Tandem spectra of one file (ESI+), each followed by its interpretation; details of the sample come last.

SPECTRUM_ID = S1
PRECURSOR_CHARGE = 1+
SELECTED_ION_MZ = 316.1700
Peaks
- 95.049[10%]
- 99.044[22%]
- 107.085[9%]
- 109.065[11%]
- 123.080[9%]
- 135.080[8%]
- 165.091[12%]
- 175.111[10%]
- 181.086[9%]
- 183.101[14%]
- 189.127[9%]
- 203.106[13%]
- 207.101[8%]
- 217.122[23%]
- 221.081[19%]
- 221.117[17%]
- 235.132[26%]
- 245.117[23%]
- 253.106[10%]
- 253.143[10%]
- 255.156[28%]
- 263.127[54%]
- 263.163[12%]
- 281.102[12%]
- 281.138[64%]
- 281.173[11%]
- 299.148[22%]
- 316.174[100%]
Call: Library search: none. No formula scored well. Small ions: 135.080 C9H11O+, 123.080 C8H11O+, 109.065 C7H9O+, 107.085 C8H11+, 99.044 C5H7O2+, 95.049 C6H7O+. Eluted at 289 s.

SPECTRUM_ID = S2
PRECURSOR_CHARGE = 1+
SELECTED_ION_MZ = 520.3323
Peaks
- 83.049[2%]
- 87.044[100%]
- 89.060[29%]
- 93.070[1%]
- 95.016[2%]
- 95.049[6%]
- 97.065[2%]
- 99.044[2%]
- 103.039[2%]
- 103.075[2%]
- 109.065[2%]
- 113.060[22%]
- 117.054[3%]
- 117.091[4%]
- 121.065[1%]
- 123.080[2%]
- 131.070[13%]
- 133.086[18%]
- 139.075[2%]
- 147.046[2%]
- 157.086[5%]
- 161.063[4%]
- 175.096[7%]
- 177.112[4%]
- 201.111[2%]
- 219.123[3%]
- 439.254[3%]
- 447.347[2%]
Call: [M+NH4]+ of C22H46O12, probably undecaethylene glycol, OCCOCCOCCOCCOCCOCCOCCOCCOCCOCCOCCO. Class: Organooxygen compounds. Estimated probability 0.70. Eluted at 290 s.
Annotated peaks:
  m/z 177.112 C8H17O4+ (*CCOCCOCCOCCO)
  m/z 175.096 C8H15O4+
  m/z 157.086 C8H13O3+
  m/z 131.070 C6H11O3+
  m/z 113.060 C6H9O2+
  m/z 95.049 C6H7O+
  m/z 89.060 C4H9O2+ (*CCOCCO)
  m/z 87.044 C4H7O2+
Candidates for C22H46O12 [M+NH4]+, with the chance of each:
  undecaethylene glycol, OCCOCCOCCOCCOCCOCCOCCOCCOCCOCCOCCO 70%
  not listed 30%

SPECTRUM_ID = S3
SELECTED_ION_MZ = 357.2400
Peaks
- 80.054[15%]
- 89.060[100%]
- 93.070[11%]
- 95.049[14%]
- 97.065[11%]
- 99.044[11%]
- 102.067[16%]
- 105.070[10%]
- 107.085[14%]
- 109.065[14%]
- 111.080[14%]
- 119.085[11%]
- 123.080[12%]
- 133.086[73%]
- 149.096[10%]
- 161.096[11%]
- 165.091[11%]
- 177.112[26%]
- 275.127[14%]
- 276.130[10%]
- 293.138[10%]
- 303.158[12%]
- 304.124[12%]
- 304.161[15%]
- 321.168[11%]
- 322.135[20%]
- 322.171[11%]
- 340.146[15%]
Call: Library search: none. No formula scored well. Small ions: 165.091 C10H13O2+, 149.096 C10H13O+, 123.080 C8H11O+, 119.085 C9H11+, 111.080 C7H11O+, 109.065 C7H9O+, 107.085 C8H11+, 105.070 C8H9+, 99.044 C5H7O2+, 97.065 C6H9O+, 95.049 C6H7O+, 93.070 C7H9+, 89.060 C4H9O2+. Eluted at 292 s.

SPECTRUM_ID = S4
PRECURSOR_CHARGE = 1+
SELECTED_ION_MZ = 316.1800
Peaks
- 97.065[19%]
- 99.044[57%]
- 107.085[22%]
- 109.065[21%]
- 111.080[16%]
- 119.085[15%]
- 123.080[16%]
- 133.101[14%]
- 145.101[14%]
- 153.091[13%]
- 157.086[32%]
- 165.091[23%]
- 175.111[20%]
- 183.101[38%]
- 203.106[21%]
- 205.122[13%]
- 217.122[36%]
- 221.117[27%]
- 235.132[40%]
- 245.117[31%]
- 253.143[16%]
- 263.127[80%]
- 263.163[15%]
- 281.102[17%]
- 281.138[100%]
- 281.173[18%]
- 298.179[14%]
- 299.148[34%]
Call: Likely calcium adduct ion: CaC15H29N2ONa+. Estimated probability 0.50. Eluted at 295 s.

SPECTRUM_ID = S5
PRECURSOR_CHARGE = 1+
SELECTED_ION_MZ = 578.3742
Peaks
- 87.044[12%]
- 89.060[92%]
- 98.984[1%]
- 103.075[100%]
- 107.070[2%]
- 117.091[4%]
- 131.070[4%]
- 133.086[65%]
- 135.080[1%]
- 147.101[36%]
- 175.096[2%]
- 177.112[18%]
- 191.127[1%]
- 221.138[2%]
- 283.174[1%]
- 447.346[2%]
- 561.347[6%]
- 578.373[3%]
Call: [M+NH4]+ of C25H52O13, probably COCCOCCOCCOCCOCCOCCOCCOCCOCCOCCOCCOCCO. Class: Organooxygen compounds. Estimated probability 0.70. Eluted at 296 s.
Annotated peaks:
  m/z 578.373 C25H56NO13+ (precursor)
  m/z 561.347 C25H53O13+ (loss of NH3)
  m/z 177.112 C8H17O4+
  m/z 147.101 C7H15O3+ (*CCOCCOCCOC)
  m/z 117.091 C6H13O2+
  m/z 103.075 C5H11O2+ (*CCOCCOC)
  m/z 89.060 C4H9O2+
  m/z 87.044 C4H7O2+
Candidates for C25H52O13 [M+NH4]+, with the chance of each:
  COCCOCCOCCOCCOCCOCCOCCOCCOCCOCCOCCOCCO 70%
  not listed 30%

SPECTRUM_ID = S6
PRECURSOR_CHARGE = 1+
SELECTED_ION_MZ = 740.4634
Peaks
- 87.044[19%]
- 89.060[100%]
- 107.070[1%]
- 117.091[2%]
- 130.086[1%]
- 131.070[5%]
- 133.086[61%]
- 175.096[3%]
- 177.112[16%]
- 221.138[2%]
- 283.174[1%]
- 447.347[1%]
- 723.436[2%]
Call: [M+NH4]+ of C32H66O17, probably HO-PEG16-OH, OCCOCCOCCOCCOCCOCCOCCOCCOCCOCCOCCOCCOCCOCCOCCOCCO. Class: Organooxygen compounds. Estimated probability 0.84. Eluted at 297 s.
Annotated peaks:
  m/z 177.112 C8H17O4+ (*CCOCCOCCOCCO)
  m/z 131.070 C6H11O3+
  m/z 89.060 C4H9O2+ (*CCOCCO)
  m/z 87.044 C4H7O2+
Candidates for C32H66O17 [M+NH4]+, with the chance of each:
  HO-PEG16-OH, OCCOCCOCCOCCOCCOCCOCCOCCOCCOCCOCCOCCOCCOCCOCCOCCO 84%
  not listed 16%

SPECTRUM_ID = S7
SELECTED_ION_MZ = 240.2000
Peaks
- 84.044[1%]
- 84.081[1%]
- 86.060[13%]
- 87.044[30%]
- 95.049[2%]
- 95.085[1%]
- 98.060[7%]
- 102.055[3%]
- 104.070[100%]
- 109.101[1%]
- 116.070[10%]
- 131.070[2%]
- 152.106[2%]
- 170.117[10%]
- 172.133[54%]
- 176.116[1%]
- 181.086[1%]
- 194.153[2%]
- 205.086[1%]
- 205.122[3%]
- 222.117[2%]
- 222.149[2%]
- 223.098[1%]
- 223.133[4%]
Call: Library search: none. No formula scored well. Eluted at 297 s.

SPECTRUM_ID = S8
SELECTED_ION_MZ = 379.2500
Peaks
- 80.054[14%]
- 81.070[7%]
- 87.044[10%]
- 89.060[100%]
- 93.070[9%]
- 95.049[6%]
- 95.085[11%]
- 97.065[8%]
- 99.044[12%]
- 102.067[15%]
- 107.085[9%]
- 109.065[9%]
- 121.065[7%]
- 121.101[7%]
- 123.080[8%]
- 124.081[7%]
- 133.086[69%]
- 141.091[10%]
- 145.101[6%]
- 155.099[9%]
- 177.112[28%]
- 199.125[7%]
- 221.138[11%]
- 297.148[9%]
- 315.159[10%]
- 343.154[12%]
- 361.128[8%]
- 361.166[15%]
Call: Best ion formula, uncertain: C22H35O5+. Estimated probability 0.76. Eluted at 299 s.
Annotated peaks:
  m/z 141.091 C8H13O2+
  m/z 123.080 C8H11O+
  m/z 121.065 C8H9O+
  m/z 109.065 C7H9O+
  m/z 107.085 C8H11+
  m/z 99.044 C5H7O2+
  m/z 97.065 C6H9O+
  m/z 95.085 C7H11+
  m/z 95.049 C6H7O+
  m/z 93.070 C7H9+
  m/z 87.044 C4H7O2+
  m/z 81.070 C6H9+

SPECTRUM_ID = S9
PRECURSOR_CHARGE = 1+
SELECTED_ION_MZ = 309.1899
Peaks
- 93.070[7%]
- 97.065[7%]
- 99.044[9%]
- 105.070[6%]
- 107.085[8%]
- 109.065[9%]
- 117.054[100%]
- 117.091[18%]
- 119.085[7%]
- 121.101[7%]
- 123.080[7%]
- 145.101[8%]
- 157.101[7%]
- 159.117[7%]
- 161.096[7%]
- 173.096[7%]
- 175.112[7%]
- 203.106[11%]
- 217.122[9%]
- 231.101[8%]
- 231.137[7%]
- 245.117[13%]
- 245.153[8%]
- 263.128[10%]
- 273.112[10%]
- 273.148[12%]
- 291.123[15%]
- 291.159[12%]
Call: Best ion formula, uncertain: C14H29O7+. Another ion of the same compound would help confirm this. Estimated probability 0.78. Eluted at 299 s.
Annotated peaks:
  m/z 175.112 C12H15O+ (loss of C2H14O6)
  m/z 161.096 C11H13O+ (loss of C3H16O6)
  m/z 157.101 C12H13+ (loss of C2H16O7)
  m/z 123.080 C8H11O+ (loss of C6H18O6)
  m/z 119.085 C9H11+ (loss of C5H18O7)
  m/z 117.091 C6H13O2+ (loss of C8H16O5)
  m/z 117.054 C5H9O3+ (loss of C9H20O4)
  m/z 109.065 C7H9O+
  m/z 107.085 C8H11+
  m/z 105.070 C8H9+
  m/z 99.044 C5H7O2+
  m/z 97.065 C6H9O+
  m/z 93.070 C7H9+

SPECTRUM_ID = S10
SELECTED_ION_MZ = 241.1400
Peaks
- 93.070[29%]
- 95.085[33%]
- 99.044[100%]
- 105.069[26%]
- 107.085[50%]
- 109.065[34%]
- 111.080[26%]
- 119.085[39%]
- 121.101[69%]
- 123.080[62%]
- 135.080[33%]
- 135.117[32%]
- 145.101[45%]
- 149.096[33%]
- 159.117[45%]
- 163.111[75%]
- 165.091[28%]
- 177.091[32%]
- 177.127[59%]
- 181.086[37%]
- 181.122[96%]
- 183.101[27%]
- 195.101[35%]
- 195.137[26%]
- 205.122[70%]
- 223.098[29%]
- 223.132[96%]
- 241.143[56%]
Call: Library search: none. No formula scored well. Small ions: 165.091 C10H13O2+. Eluted at 301 s.

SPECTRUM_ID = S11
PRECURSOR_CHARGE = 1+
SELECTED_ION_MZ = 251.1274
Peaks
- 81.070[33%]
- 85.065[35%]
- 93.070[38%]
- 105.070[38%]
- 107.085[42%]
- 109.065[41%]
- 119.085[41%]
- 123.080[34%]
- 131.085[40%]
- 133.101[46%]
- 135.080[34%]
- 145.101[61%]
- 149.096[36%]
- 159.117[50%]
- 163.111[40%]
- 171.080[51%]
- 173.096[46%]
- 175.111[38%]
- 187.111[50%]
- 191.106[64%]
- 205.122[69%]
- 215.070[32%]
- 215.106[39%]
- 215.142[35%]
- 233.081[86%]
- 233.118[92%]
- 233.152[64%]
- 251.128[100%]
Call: Ion formula C14H19O4+; adduct and structure open. Estimated probability 1.00. Eluted at 302 s.
Annotated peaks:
  m/z 251.128 C14H19O4+ (precursor)
  m/z 215.106 C14H15O2+ (loss of 2 H2O)
  m/z 205.122 C13H17O2+ (loss of CH2O2)
  m/z 191.106 C12H15O2+ (loss of C2H4O2)
  m/z 187.111 C13H15O+ (loss of CH2O2 + H2O)
  m/z 175.111 C12H15O+ (loss of C2H4O3)
  m/z 173.096 C12H13O+ (loss of C2H6O3)
  m/z 171.080 C12H11O+ (loss of C2H8O3)
  m/z 163.111 C11H15O+ (loss of C3H4O3)
  m/z 149.096 C10H13O+ (loss of C4H6O3)
  m/z 135.080 C9H11O+ (loss of C5H8O3)
  m/z 131.085 C10H11+ (loss of C4H8O4)
  m/z 123.080 C8H11O+ (loss of C6H8O3)
  m/z 119.085 C9H11+ (loss of C5H8O4)
  m/z 109.065 C7H9O+ (loss of C7H10O3)
  m/z 107.085 C8H11+ (loss of C6H8O4)
  m/z 105.070 C8H9+ (loss of C6H10O4)
  m/z 93.070 C7H9+ (loss of C7H10O4)
  m/z 85.065 C5H9O+ (loss of C9H10O3)
  m/z 81.070 C6H9+ (loss of C8H10O4)

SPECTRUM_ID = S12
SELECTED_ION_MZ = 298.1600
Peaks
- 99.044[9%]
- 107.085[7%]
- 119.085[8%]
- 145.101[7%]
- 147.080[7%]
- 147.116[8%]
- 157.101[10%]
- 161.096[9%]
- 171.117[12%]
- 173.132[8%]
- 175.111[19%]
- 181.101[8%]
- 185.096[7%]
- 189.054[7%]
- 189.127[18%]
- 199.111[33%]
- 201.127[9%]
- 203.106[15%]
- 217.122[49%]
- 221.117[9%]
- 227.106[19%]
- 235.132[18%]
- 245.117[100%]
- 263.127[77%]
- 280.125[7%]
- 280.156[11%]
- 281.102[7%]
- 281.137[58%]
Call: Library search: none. No formula scored well. Small ions: 173.132 C13H17+, 147.116 C11H15+, 119.085 C9H11+, 107.085 C8H11+, 99.044 C5H7O2+. Eluted at 303 s.

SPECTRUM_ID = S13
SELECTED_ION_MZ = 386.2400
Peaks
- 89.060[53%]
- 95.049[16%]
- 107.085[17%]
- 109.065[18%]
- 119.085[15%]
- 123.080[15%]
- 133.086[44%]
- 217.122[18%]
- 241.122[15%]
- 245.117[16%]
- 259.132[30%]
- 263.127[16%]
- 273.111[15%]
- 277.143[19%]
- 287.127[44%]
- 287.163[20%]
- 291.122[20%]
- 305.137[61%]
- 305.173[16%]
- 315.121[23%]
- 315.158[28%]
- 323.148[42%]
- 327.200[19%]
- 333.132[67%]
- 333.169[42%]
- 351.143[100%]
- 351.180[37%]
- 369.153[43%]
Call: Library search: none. No formula scored well. Small ions: 123.080 C8H11O+, 119.085 C9H11+, 109.065 C7H9O+, 107.085 C8H11+, 95.049 C6H7O+, 89.060 C4H9O2+. Eluted at 304 s.

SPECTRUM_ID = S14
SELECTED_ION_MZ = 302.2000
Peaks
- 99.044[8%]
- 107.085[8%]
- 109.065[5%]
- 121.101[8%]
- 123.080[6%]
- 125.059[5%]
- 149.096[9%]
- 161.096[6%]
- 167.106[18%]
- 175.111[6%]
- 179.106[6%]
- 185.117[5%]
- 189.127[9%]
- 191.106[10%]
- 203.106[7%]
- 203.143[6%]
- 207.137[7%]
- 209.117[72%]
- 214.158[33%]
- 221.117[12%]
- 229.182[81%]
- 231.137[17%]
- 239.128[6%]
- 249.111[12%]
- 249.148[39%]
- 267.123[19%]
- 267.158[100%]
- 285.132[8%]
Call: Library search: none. No formula scored well. Small ions: 123.080 C8H11O+, 109.065 C7H9O+, 107.085 C8H11+, 99.044 C5H7O2+. Eluted at 305 s.

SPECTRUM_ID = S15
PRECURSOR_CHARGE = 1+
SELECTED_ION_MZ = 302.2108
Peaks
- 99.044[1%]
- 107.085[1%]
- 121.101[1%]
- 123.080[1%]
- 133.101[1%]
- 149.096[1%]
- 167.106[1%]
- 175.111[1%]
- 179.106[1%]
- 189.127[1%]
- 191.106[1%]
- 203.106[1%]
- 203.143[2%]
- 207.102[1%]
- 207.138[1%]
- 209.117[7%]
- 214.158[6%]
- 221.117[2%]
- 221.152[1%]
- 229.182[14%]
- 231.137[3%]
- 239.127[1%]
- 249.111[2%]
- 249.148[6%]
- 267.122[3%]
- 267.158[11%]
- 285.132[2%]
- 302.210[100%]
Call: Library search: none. No formula scored well. Small ions: 149.096 C10H13O+, 123.080 C8H11O+, 107.085 C8H11+, 99.044 C5H7O2+. Eluted at 308 s.

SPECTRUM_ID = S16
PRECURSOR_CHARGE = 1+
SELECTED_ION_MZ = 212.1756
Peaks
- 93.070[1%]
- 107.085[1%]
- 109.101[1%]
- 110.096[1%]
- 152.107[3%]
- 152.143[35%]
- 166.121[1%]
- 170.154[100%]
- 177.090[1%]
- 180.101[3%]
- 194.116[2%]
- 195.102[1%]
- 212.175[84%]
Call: Ion C11H22N3O+, likely [M+H]+ of C11H21N3O; structure open. Estimated probability 0.82. Eluted at 310 s.
Annotated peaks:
  m/z 212.175 C11H22N3O+ (precursor)
  m/z 170.154 C10H20NO+ (loss of CH2N2)
  m/z 152.143 C10H18N+ (loss of CH4N2O)

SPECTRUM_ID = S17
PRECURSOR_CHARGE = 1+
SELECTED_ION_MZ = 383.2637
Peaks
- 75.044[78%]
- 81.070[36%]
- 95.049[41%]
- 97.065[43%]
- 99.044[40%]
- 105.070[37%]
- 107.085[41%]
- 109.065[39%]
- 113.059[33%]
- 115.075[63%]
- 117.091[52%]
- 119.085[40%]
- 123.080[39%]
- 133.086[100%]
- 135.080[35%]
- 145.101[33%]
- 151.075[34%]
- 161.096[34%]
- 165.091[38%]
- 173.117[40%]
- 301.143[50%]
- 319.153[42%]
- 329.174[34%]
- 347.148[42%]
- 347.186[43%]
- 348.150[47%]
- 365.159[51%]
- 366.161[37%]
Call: Best ion formula, uncertain: C18H39O8+. The call may need more than this one scan. Estimated probability 0.57. Eluted at 310 s.
Annotated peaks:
  m/z 173.117 C9H17O3+
  m/z 165.091 C10H13O2+
  m/z 161.096 C11H13O+
  m/z 151.075 C9H11O2+
  m/z 135.080 C9H11O+
  m/z 123.080 C8H11O+
  m/z 119.085 C9H11+
  m/z 117.091 C6H13O2+
  m/z 115.075 C6H11O2+
  m/z 113.059 C6H9O2+
  m/z 109.065 C7H9O+
  m/z 107.085 C8H11+
  m/z 105.070 C8H9+
  m/z 99.044 C5H7O2+
  m/z 97.065 C6H9O+
  m/z 95.049 C6H7O+
  m/z 81.070 C6H9+
  m/z 75.044 C3H7O2+

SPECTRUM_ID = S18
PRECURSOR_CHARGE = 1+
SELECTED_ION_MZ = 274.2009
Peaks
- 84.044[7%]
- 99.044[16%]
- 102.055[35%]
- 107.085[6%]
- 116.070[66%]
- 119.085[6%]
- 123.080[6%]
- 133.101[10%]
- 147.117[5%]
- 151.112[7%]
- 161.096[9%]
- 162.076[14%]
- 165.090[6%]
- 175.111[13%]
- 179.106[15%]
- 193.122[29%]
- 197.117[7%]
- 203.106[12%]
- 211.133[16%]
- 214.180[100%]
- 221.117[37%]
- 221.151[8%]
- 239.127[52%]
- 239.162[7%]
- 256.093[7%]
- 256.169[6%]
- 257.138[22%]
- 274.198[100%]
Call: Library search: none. No formula scored well. Losses from the precursor: C2H4O2 to 214.180. Small ions: 162.076 C6H12NO4+, 116.070 C5H10NO2+, 102.055 C4H8NO2+, 99.044 C5H7O2+, 84.044 C4H6NO+. Eluted at 312 s.

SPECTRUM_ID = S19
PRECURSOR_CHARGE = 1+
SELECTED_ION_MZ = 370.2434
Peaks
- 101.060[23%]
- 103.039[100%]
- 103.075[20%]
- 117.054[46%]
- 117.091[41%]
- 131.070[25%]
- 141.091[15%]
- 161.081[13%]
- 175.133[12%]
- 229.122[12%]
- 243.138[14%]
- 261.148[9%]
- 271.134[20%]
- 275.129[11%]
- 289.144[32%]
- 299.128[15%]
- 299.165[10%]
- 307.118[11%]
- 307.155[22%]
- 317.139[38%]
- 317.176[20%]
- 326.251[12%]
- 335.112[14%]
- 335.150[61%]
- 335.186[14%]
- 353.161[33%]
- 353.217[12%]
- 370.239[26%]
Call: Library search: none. No formula scored well. Losses from the precursor: NH3 to 353.217. Small ions: 141.091 C8H13O2+, 131.070 C6H11O3+, 117.091 C6H13O2+, 117.054 C5H9O3+, 103.075 C5H11O2+, 103.039 C4H7O3+, 101.060 C5H9O2+. Eluted at 313 s.
